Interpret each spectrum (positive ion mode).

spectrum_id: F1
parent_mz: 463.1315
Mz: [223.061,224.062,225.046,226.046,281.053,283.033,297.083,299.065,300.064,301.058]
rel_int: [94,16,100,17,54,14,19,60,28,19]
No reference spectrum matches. No confident formula. Eluted at 6.8 min.

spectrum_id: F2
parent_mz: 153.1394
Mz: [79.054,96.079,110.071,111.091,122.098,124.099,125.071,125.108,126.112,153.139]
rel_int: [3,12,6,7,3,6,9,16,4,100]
The ion is C9H17N2+. This scan alone may not settle the call. Eluted at 6.8 min.

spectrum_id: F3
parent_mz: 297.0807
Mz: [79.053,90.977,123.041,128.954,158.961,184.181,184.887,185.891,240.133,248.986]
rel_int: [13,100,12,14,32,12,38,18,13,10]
Likely inorganic or metal-containing ion. Eluted at 6.8 min.

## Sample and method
Organism or sample type: Bifidobacterium longum
Acquired on: maXis
Sample: extract: methanol; method: polar C18 reverse phase, positive ESI, maXis Q-ToF; medium: reinforced clostridial medium with bile salts; material: bacterial culture; strain: Bifidobacterium longum subsp. longum 1_6B; time: 72 h anaerobic incubation
Dataset: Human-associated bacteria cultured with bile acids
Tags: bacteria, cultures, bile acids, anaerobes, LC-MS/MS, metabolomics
